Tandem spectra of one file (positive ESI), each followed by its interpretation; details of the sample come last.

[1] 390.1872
(84.0441 65) = C4H6NO+ / (84.0793 12) / (86.0967 100) = C5H12N+ / (102.0553 28) = C4H8NO2+ / (120.0778 13) / (127.0894 16) / (129.1033 29) / (130.0495 52) = C5H8NO3+ / (143.0815 14) = C6H11N2O2+ / (148.0626 28) = C8H8N2O+• / (195.0743 17) / (197.1266 11) / (215.1401 74) = C10H19N2O3+ / (216.1441 12) / (225.1226 10) = C11H17N2O3+ / (241.0802 38) / (243.1352 15) = C11H19N2O4+ / (259.0922 34) = C10H15N2O6+
What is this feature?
Tentatively Leu-Glu-Glu, CC(C)CC(N)C(=O)NC(CCC(=O)O)C(=O)NC(CCC(=O)O)C(=O)O or a related isomer (C16H27N3O8, [M+H]+). Class: Polypeptides. RT 71 s.
Chance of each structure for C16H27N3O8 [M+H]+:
- Leu-Glu-Glu, CC(C)CC(N)C(=O)NC(CCC(=O)O)C(=O)NC(CCC(=O)O)C(=O)O, p=0.40
- Ile-Glu-Glu, CCC(C)C(N)C(=O)NC(CCC(=O)O)C(=O)NC(CCC(=O)O)C(=O)O, p=0.06
- other, p=0.54

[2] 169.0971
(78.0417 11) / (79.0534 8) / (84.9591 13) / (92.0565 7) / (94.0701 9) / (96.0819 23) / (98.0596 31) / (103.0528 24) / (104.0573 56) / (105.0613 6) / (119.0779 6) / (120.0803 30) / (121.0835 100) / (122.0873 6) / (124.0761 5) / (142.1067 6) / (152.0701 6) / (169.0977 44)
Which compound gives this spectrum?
Ion formula probably C8H13N2O2+. RT 71 s.

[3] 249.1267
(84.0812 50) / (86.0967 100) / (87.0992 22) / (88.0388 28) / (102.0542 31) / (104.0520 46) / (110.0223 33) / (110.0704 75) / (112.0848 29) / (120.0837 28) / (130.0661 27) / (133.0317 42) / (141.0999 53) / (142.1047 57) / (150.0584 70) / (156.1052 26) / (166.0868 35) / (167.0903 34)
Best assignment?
Ion formula probably C10H21N2O3S+. RT 71 s.

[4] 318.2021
(84.0436 6) = C4H6NO+ / (84.0809 10) = C5H10N+ / (86.0959 100) = C5H12N+ / (87.0974 8) / (102.0549 5) = C4H8NO2+ / (110.0703 8) = C5H8N3+ / (115.0871 5) = C5H11N2O+ / (124.0402 4) / (128.1099 7) / (129.1013 9) = C6H13N2O+ / (143.1168 17) / (159.0766 5) = C6H11N2O3+ / (170.0433 6) / (171.1153 5) / (173.1286 49) = C8H17N2O2+ / (185.1646 13) = C10H21N2O+ / (215.1371 6) / (219.1339 7) = C9H19N2O4+ (C5H9NO lost)
Best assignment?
C14H28N3O5+; most likely C14H27N3O5 as [M+H]+. No structure assigned. RT 73 s.
Chance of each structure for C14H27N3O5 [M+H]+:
- Val-Leu-Ser, CC(C)CC(NC(=O)C(N)C(C)C)C(=O)NC(CO)C(=O)O, p=0.07
- Leu-Ser-Val, CC(C)CC(N)C(=O)NC(CO)C(=O)NC(C(=O)O)C(C)C, p=0.04
- Ser-Leu-Val, CC(C)CC(NC(=O)C(N)CO)C(=O)NC(C(=O)O)C(C)C, p=0.04
- Val-Ile-Ser, CCC(C)C(NC(=O)C(N)C(C)C)C(=O)NC(CO)C(=O)O, p=0.03
- other, p=0.82

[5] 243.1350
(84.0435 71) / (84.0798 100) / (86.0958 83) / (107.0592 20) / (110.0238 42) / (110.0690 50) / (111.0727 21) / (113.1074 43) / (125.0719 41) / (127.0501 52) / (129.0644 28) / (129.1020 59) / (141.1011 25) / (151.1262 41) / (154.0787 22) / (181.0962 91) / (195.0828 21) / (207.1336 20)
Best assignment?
Ion formula probably C11H19N2O4+. A better scan would help confirm this. RT 73 s.

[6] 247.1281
(84.0446 20) = C4H6NO+ / (84.0796 23) / (85.0382 14) / (86.0959 100) = C5H12N+ / (88.0393 38) = C3H6NO2+ / (104.0575 12) / (110.0207 17) / (110.0714 61) / (113.1078 24) = C6H13N2+ / (120.0814 22) = C8H10N+ / (125.0698 27) / (132.1012 12) = C6H14NO2+ / (141.1021 44) = C7H13N2O+ / (156.1002 20) / (166.0858 22) = C9H12NO2+ (CH7NO3 lost) / (178.1327 12) / (181.0987 68) / (183.1126 19) = C9H15N2O2+ (CH2O2 + H2O lost)
Annotation?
Likely aspartylleucine, CC(C)CC(NC(=O)C(N)CC(=O)O)C(=O)O or a close isomer (C10H18N2O5, [M+H]+). Class: Carboxylic acids and derivatives. RT 74 s.
Chance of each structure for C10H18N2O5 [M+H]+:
- aspartylleucine, CC(C)CC(NC(=O)C(N)CC(=O)O)C(=O)O, p=0.36
- Asp-Ile, CCC(C)C(NC(=O)C(N)CC(=O)O)C(=O)O, p=0.04
- other, p=0.60

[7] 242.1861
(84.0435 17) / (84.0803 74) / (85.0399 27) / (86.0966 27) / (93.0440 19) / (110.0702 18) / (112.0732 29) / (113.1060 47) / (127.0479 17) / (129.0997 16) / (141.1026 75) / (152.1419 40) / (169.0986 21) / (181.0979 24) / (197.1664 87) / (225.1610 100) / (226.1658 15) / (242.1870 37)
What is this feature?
Ion formula C12H24N3O2+; adduct and structure open. A better scan would help confirm this. RT 76 s.

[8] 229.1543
(84.0439 100) = C4H6NO+ / (84.0806 57) = C5H10N+ / (86.0951 40) / (89.9393 16) / (93.0434 15) / (98.0596 21) = C5H8NO+ / (103.0535 17) = C8H7+ / (104.0633 13) / (110.0716 44) / (120.0814 26) = C8H10N+ / (129.1013 16) = C6H13N2O+ / (130.0634 13) / (154.9402 16) / (170.0591 16) / (181.0998 13) / (182.0262 45) / (183.1126 19) = C9H15N2O2+ (C2H6O lost) / (186.0632 14)
Identity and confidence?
C11H21N2O3+; most likely C11H20N2O3 as [M+H]+. No structure assigned. A better scan would help confirm this. RT 77 s.

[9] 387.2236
(84.0440 19) = C4H6NO+ / (86.0590 9) / (86.0966 30) = C5H12N+ / (101.0726 21) / (102.0550 14) = C4H8NO2+ / (110.0697 8) / (113.0715 6) = C5H9N2O+ / (128.1064 16) = C7H14NO+ / (129.1018 13) = C6H13N2O+ / (130.0489 14) = C5H8NO3+ / (152.0601 6) / (173.1282 58) = C8H17N2O2+ / (187.1069 100) = C8H15N2O3+ / (188.1114 15) / (197.0987 6) / (197.1289 7) = C10H17N2O2+ / (201.0881 6) = C8H13N2O4+ / (215.1423 10) = C15H19O+
Which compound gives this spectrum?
Ion formula probably C17H31N4O6+. RT 77 s.

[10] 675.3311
(112.0872 4) = C5H10N3+ / (136.0640 3) = C7H8N2O+• / (143.1179 4) = C7H15N2O+ / (167.0889 3) / (199.1098 3) = C12H13N3+• / (215.1461 6) / (226.1219 4) = C15H16NO+ / (235.1041 4) / (241.1287 12) / (243.1294 5) = C6H19N4O6+ / (398.1776 4) / (399.2275 4) = C23H31N2O4+ / (511.2542 5) / (529.2679 9) / (546.2927 6) / (658.2937 9) / (659.2958 7) = C26H43N8O12+ (CH4 lost) / (675.3311 100) = precursor
What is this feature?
C27H47N8O12+; most likely C27H46N8O12 as [M+H]+. No structure assigned. A better scan would help confirm this. RT 78 s.
Chance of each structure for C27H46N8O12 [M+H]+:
- CC(C)CC(NC(=O)C(CCC(=O)O)NC(=O)C(N)CCCN=C(N)N)C(=O)NC(CCC(=O)O)C(=O)NC(CCC(=O)O)C(=O)O, p=0.13
- CCC(C)C(NC(=O)C(CCC(=O)O)NC(=O)C(N)CCCNC(=N)N)C(=O)NC(CCC(=O)O)C(=O)NC(CCC(=O)O)C(=O)O (in silico), p=0.04
- other, p=0.83

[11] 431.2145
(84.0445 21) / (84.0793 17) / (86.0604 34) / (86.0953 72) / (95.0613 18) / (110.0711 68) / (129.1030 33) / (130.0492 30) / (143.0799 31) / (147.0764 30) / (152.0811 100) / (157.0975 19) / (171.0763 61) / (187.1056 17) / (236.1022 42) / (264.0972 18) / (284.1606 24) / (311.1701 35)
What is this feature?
Small ions: 171.0763 C7H11N2O3+, 152.0811 C7H10N3O+, 147.0764 C5H11N2O3+, 130.0492 C5H8NO3+, 129.1030 C6H13N2O+, 110.0711 C5H8N3+, 95.0613 C5H7N2+, 86.0604 C4H8NO+, 84.0445 C4H6NO+. Commonly read as 110.0711 (histidine immonium), 84.0445 (glutamate or glutamine fragment), though other structures fit. No formula scored well. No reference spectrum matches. RT 78 s.

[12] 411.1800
(84.0814 77) = C5H10N+ / (86.0971 23) = C5H12N+ / (129.1020 42) = C6H13N2O+ / (136.0731 26) / (143.1168 34) / (150.0934 29) / (159.0901 25) / (167.0903 25) / (182.1175 23) = C10H16NO2+ / (198.1119 35) = C10H16NO3+ / (216.1230 100) = C10H18NO4+ / (226.1221 27) = C15H16NO+ / (249.1277 26) = C10H21N2O3S+ / (327.1377 94) = C15H23N2O4S+ (CH8O4 lost) / (328.1393 23) / (357.1487 35) = C16H25N2O5S+ (3 H2O lost) / (375.1558 31) / (409.2004 20)
Annotation?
C16H31N2O8S+; most likely C16H30N2O8S as [M+H]+. No structure assigned. A better scan would help confirm this. RT 79 s.
Chance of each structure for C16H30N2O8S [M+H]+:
- CSCCC(NC(=O)C(NCC(=O)C(O)C(O)C(O)CO)C(C)C)C(=O)O (in silico), p=0.07
- CSCCC(NC(=O)C(NCC1(O)OCC(O)C(O)C1O)C(C)C)C(=O)O (in silico), p=0.03
- other, p=0.90

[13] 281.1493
(83.0603 10) = C4H7N2+ / (84.0821 30) / (86.0964 22) = C5H12N+ / (91.0542 17) = C7H7+ / (107.0490 30) = C7H7O+ / (119.0486 60) = C8H7O+ / (122.0657 16) / (123.0399 14) = C2H7N2O4+ / (127.0883 11) / (129.1005 15) / (132.0839 11) / (136.0756 100) = C8H10NO+ / (146.0620 23) / (147.1116 11) / (157.0741 10) / (165.0549 38) = C9H9O3+ / (169.1345 13) = C9H17N2O+ / (265.0497 12)
Annotation?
C14H21N2O4+; most likely C14H20N2O4 as [M+H]+. No structure assigned. RT 81 s.

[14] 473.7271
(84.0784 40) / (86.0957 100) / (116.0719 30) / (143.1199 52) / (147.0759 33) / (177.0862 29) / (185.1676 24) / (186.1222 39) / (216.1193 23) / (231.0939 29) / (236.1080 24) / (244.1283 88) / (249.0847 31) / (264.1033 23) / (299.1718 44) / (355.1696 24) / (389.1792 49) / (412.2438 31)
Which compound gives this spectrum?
Small ions: 147.0759 C5H11N2O3+, 86.0957 C5H12N+. Commonly read as 86.0957 (leucine or isoleucine immonium), though other structures fit. No formula scored well. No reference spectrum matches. RT 81 s.

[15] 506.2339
(116.0705 28) = C5H10NO2+ / (150.0938 35) / (173.1309 18) / (180.0658 35) = C9H10NO3+ / (180.1000 22) / (182.0820 17) = C9H12NO3+ / (187.1091 22) / (198.1133 31) = C10H16NO3+ / (207.1132 30) = C11H15N2O2+ / (216.1221 61) = C10H18NO4+ / (225.1210 24) / (227.1029 17) = C10H15N2O4+ / (230.1364 20) / (246.0923 17) / (279.1331 100) = C14H19N2O4+ / (307.1305 47) / (309.1408 36) / (422.1918 29) = C20H28N3O7+ (CH8O4 lost)
Annotation?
C21H36N3O11+; most likely C21H35N3O11 as [M+H]+. No structure assigned. RT 82 s.
Chance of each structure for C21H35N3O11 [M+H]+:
- CC(C)C(NCC(=O)C(O)C(O)C(O)CO)C(=O)NC(CCC(=O)O)C(=O)N1CCCC1C(=O)O (in silico), p=0.13
- other, p=0.87

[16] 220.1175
(84.0804 14) = C5H10N+ / (84.9621 5) / (85.0641 21) = C5H9O+ / (86.0955 48) = C5H12N+ / (90.0553 18) = C3H8NO2+ / (91.0569 7) / (103.0532 20) / (107.0518 8) / (110.0707 26) / (112.0899 6) / (119.0516 7) / (120.0805 100) = C8H10N+ / (121.9900 10) / (124.0764 12) = C7H10NO+ (C2H8O4 lost) / (132.0459 15) / (158.0630 12) / (173.0378 7) / (175.1170 8)
Best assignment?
Ion formula C9H18NO5+; adduct and structure open. A better scan would help confirm this. RT 82 s.
Chance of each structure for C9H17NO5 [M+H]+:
- pantothenic acid, CC(C)(CO)C(O)C(=O)NCCC(=O)O, p=0.19
- other, p=0.81

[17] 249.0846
(81.0451 27) = C4H5N2+ / (84.0811 54) = C5H10N+ / (86.0957 74) = C5H12N+ / (104.0539 50) / (110.0218 48) = C3H5NNaO2+ / (110.0717 100) / (113.1075 35) = C6H13N2+ / (115.0856 25) / (116.0711 72) = C5H10NO2+ / (120.0806 51) = C8H10N+ / (125.0712 28) = C6H9N2O+ / (129.1015 36) = C6H13N2O+ / (130.0676 31) / (139.0498 24) = C6H7N2O2+ / (156.1006 31) / (166.0629 33) / (178.1343 63) / (201.1200 37)
Which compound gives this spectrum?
C10H14N2NaO4+; most likely C10H14N2O4 as [M+Na]+. No structure assigned. A better scan would help confirm this. RT 82 s.
Chance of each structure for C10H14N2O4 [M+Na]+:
- Carbidopa, CC(Cc1ccc(O)c(O)c1)(NN)C(=O)O, p=0.28
- Porphobilinogen, NCc1[nH]cc(CCC(=O)O)c1CC(=O)O, p=0.08
- other, p=0.64

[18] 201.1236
(84.0425 9) / (84.0791 18) / (86.0964 100) = C5H12N+ / (93.0480 10) / (107.0235 10) = C5H3N2O+ (C4H14O2 lost) / (108.0448 16) = C6H6NO+ (C3H11NO2 lost) / (110.0718 25) / (113.9615 14) / (114.0945 12) / (116.1449 9) / (116.9267 11) / (117.9353 11) / (120.0801 15) = C8H10N+ (CH7NO3 lost) / (128.1071 33) = C7H14NO+ (C2H3NO2 lost) / (128.9542 12) / (129.1017 11) = C6H13N2O+ (C3H4O2 lost) / (133.9886 9) / (173.1295 19)
Best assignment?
Ion formula probably C9H17N2O3+. Class: Carboxylic acids and derivatives. RT 84 s.
Chance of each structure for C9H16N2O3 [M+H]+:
- CC(C)CC1N=C(O)C(CO)N=C1O, p=0.22
- Cyclo-(Ile-Ser), CCC(C)C1NC(=O)C(CO)NC1=O, p=0.05
- other, p=0.73

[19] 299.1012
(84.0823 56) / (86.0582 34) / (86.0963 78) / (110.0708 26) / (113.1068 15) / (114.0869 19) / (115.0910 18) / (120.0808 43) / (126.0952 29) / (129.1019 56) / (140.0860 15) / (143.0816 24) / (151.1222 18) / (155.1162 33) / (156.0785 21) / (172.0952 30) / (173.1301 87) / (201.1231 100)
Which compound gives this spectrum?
Precursor loses H3PO4 to 201.1231. Small ions: 120.0808 C8H10N+, 113.1068 C6H13N2+, 110.0708 C5H8N3+, 86.0963 C5H12N+. Commonly read as 120.0808 (phenylalanine immonium), 110.0708 (histidine immonium), 86.0963 (leucine or isoleucine immonium), though other structures fit. No formula scored well. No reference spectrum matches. RT 84 s.

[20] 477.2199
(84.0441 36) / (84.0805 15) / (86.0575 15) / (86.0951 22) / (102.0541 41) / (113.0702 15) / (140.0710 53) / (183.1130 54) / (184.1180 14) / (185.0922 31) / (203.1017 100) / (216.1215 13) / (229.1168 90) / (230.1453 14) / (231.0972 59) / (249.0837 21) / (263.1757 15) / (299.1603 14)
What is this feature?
Likely magnesium adduct ion: MgC15H39N3O10S+. RT 85 s.

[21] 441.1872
(86.0971 16) = C5H12N+ / (114.0558 16) = C5H8NO2+ / (120.0804 14) = C8H10N+ / (136.0757 49) = C8H10NO+ / (147.0743 25) / (148.0750 16) = C9H10NO+ / (150.0885 16) / (182.1189 15) / (216.1229 14) = C10H18NO4+ / (229.1358 19) / (244.1284 52) / (280.1187 100) = C14H18NO5+ / (281.1172 16) = C18H17O3+ / (357.1434 38) = C19H21N2O5+ (CH8O4 lost) / (359.1592 42) = C19H23N2O5+ (CH6O4 lost) / (405.1679 45) = C20H25N2O7+ (2 H2O lost) / (406.1612 20) / (423.1787 19)
What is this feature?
C20H29N2O9+; most likely C20H28N2O9 as [M+H]+. No structure assigned. Class: Carboxylic acids and derivatives. A better scan would help confirm this. RT 85 s.
Chance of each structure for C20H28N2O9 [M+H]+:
- O=C(CNC(Cc1ccc(O)cc1)C(=O)N1CCCC1C(=O)O)C(O)C(O)C(O)CO (in silico), p=0.06
- O=C(O)C1CCCN1C(=O)C(Cc1ccc(O)cc1)NCC1(O)OC(CO)C(O)C1O (in silico), p=0.05
- other, p=0.89

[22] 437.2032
(83.0609 14) = C4H7N2+ / (84.0835 9) / (110.0713 17) = C5H8N3+ / (129.1015 13) = C6H13N2O+ / (136.0750 62) = C8H10NO+ / (147.0761 13) = C5H11N2O3+ / (187.0706 9) = C7H11N2O4+ / (203.1010 100) / (207.1119 20) = C11H15N2O2+ / (229.1342 18) = C14H17N2O+ / (239.1036 9) = C11H15N2O4+ / (242.1079 9) / (255.1105 9) / (259.1438 12) = C15H19N2O2+ / (280.1180 45) = C14H18NO5+ / (290.1447 13) / (354.1815 11) / (357.1425 15)
Identity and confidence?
Ion formula probably C20H29N4O7+. A better scan would help confirm this. RT 86 s.

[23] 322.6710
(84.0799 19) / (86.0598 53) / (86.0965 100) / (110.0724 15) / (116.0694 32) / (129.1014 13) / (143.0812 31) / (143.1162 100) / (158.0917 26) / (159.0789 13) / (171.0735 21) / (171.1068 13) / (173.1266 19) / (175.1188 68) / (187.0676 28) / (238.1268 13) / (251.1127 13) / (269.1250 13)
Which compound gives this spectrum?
Small ions: 86.0965 C5H12N+, 86.0598 C4H8NO+, 84.0799 C5H10N+. Commonly read as 86.0965 (leucine or isoleucine immonium), 84.0799 (lysine or pipecolate immonium), though other structures fit. No formula scored well. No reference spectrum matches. RT 86 s.

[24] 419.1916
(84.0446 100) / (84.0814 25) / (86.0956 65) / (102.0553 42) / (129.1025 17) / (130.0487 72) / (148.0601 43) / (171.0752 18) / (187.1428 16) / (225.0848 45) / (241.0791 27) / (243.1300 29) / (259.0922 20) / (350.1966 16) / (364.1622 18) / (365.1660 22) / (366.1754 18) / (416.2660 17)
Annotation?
Small ions: 129.1025 C6H13N2O+, 102.0553 C4H8NO2+, 86.0956 C5H12N+, 84.0814 C5H10N+, 84.0446 C4H6NO+. Commonly read as 86.0956 (leucine or isoleucine immonium), 84.0814 (lysine or pipecolate immonium), 84.0446 (glutamate or glutamine fragment), though other structures fit. No formula scored well. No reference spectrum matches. RT 86 s.

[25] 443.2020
(114.0561 17) / (116.0725 29) / (129.1024 35) = C6H13N2O+ / (130.0497 15) = C5H8NO3+ / (136.0750 45) = C8H10NO+ / (150.0918 35) = C9H12NO+ / (198.1088 17) / (216.1224 24) = C10H18NO4+ / (244.1294 27) / (260.0935 15) / (262.1074 16) = C14H16NO4+ / (280.1189 100) = C14H18NO5+ / (281.1197 24) / (281.1484 19) = C14H21N2O4+ / (357.1443 56) = C19H21N2O5+ (CH10O4 lost) / (359.1574 43) = C16H25NO8+• / (405.1664 53) / (407.1857 20)
Which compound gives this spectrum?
Ion formula probably C20H31N2O9+. RT 87 s.
Chance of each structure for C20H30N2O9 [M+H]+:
- CC(C)C(NC(=O)C(Cc1ccc(O)cc1)NCC(=O)C(O)C(O)C(O)CO)C(=O)O (in silico), p=0.06
- CC(C)C(NC(=O)C(Cc1ccc(O)cc1)NCC1(O)OC(CO)C(O)C1O)C(=O)O (in silico), p=0.05
- other, p=0.89

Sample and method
Source given for the study: multiple bacteria species
Instrument: maXis
Preparation in this study: Cultures frozen, freeze-thawed, extracted with methanol, dried and resuspended in 50% methanol with sulfadimethoxine. Thermo UltiMate UPLC, Kinetex polar C18, Bruker maXis HD Q-ToF, positive ESI MS/MS.
Time: 72 h anaerobic incubation
Medium: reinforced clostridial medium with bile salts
Strain: Phascolarctobacterium sp. 3_1_syn4
Material: bacterial culture
Method: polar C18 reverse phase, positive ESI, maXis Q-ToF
Extract: methanol
Dataset: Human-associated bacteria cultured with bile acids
